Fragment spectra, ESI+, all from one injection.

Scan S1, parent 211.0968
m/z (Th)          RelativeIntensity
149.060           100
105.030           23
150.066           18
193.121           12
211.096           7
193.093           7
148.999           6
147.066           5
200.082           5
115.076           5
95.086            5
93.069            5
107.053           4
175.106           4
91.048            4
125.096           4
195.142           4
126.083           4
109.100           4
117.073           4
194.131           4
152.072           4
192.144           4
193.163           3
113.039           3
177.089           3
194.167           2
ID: [M+H]+ of C11H14O4, probably 2-(2-Hydroxyethoxy)ethyl benzoate, O=C(OCCOCCO)c1ccccc1. Likely class: Benzene and substituted derivatives. A better scan would help confirm this. RT 294 s.
Possible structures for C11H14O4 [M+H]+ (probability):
2-(2-Hydroxyethoxy)ethyl benzoate, O=C(OCCOCCO)c1ccccc1, p=0.77
not listed, p=0.23
Peak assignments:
211.096 precursor
149.060 C9H9O2+ (*CCOC(=O)c1ccccc1)
147.066 C6H11O4+ loss of C5H4
125.096 C8H13O+ loss of C3H2O3
115.076 C6H11O2+ loss of C5H4O2
95.086 C7H11+
93.069 C7H9+

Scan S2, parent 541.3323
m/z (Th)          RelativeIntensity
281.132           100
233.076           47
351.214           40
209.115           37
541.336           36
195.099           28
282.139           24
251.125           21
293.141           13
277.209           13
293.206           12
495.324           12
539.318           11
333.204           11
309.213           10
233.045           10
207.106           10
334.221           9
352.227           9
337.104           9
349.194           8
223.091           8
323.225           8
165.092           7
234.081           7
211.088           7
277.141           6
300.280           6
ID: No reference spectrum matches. Candidate ion formulas, none certain: C28H49N2O6S+, score 0.18. RT 297 s.

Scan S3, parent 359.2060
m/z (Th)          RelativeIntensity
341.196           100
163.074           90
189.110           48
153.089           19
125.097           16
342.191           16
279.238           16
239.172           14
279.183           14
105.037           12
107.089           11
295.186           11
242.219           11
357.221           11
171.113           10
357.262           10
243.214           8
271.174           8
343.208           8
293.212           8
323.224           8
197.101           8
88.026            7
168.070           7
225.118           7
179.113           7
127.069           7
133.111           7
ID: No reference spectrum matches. No confident formula. Neutral losses: H2O to 341.196. RT 299 s.

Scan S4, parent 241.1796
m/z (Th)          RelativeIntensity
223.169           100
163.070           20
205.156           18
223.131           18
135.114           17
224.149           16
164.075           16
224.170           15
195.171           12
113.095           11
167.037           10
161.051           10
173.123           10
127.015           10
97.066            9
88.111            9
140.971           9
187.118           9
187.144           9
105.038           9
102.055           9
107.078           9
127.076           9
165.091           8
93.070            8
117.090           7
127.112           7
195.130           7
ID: Best ion formula, uncertain: C14H25O3+. RT 301 s.

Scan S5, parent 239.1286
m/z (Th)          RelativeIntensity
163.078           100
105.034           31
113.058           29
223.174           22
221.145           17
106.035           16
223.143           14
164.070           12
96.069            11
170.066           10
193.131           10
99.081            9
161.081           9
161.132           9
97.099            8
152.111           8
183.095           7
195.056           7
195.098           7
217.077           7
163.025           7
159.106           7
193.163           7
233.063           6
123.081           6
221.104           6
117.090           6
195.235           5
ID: The ion is C13H19O4+. A better scan would help confirm this. Some main peaks are unassigned, so the spectrum may be mixed. RT 310 s.

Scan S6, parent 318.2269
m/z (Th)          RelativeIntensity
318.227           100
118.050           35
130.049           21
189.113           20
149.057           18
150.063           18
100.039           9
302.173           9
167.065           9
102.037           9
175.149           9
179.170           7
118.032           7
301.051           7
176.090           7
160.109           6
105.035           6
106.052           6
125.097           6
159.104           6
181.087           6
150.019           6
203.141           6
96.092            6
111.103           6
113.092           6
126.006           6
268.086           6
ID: Best ion formula, uncertain: C16H32NO5+. A better scan would help confirm this. RT 296 s.

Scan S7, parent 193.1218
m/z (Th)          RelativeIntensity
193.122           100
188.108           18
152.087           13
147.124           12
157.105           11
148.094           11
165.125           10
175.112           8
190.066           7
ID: The ion is C12H17O2+. A better scan would help confirm this. RT 304 s.

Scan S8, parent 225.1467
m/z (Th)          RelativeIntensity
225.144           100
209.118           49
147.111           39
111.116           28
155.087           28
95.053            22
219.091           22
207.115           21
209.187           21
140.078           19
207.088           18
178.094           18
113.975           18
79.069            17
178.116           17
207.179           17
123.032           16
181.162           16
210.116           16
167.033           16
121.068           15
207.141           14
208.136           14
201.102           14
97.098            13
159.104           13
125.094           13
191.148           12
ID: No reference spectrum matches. No confident formula. By mass alone: 111.116 C8H15+. RT 298 s.

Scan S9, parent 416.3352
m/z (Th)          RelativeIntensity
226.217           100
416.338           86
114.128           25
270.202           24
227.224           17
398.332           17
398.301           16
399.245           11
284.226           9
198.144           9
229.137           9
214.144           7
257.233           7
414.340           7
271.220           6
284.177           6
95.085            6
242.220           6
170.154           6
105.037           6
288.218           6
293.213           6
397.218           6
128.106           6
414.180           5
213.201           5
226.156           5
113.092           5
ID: Best ion formula, uncertain: C23H46NO5+. RT 295 s.
Peak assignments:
416.338 precursor
288.218 C15H30NO4+
226.217 C14H28NO+
214.144 C11H20NO3+
170.154 C10H20NO+
128.106 C7H14NO+
114.128 C7H16N+
95.085 C7H11+

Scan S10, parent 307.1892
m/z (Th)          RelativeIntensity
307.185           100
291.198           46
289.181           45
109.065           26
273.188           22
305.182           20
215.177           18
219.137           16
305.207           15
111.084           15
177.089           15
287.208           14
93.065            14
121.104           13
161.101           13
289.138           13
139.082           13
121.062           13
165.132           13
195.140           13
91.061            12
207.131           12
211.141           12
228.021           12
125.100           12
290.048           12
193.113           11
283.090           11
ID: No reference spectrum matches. Candidate ion formulas, none certain: C18H27O4+, score 0.68. If right, neutral C18H26O4, [M+H]+. If C18H27O4+: main product ions: 289.181 C18H25O3+, 219.137 C14H19O2+, 195.140 C12H19O2+, 177.089 C11H13O2+, 109.065 C7H9O+. Neutral losses: H2O to 289.181. RT 299 s.

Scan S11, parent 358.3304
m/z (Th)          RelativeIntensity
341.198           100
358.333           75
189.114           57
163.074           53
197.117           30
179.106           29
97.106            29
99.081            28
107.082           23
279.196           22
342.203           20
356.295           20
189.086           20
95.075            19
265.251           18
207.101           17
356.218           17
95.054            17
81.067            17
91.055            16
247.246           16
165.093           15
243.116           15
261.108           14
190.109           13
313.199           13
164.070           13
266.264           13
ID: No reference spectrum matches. No confident formula. By mass alone: 91.055 C7H7+. Commonly read as 91.055 (benzyl or tropylium), though other structures fit. RT 298 s.

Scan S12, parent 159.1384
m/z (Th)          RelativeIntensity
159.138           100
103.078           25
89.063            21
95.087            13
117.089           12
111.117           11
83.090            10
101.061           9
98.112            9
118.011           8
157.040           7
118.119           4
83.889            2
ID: Likely formula C9H18O2 ([M+H]+, ion C9H19O2+). RT 305 s.

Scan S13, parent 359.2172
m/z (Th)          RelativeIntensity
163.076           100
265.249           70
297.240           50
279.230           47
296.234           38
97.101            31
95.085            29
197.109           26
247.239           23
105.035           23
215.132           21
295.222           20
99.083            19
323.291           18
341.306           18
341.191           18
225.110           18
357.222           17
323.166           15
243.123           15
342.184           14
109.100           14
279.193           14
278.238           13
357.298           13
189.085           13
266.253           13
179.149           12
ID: Best ion formula, uncertain: C20H32NaO4+. Another ion of the same compound would help confirm this. RT 296 s.

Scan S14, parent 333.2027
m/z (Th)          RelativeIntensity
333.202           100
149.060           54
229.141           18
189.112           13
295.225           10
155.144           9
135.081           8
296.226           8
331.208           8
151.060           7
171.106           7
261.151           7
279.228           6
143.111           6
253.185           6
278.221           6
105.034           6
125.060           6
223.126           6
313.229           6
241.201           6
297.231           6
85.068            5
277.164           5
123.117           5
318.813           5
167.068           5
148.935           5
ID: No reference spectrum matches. No confident formula. By mass alone: 123.117 C9H15+. RT 301 s.

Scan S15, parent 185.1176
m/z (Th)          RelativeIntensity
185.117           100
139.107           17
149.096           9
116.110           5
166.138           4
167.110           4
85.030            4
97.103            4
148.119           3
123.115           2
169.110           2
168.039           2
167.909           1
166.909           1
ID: Likely formula C10H16O3 ([M+H]+, ion C10H17O3+). RT 306 s.

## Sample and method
Sample origin: Homo sapiens
Mass spectrometer: maXis
Study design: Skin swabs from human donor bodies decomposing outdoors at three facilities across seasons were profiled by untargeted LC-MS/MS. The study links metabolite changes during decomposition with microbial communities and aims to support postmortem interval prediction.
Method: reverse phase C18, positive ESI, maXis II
Material: skin swab
Treatment: decomposition of donor body outdoors
Clinical group: deceased
Extract: 80% methanol
Dataset: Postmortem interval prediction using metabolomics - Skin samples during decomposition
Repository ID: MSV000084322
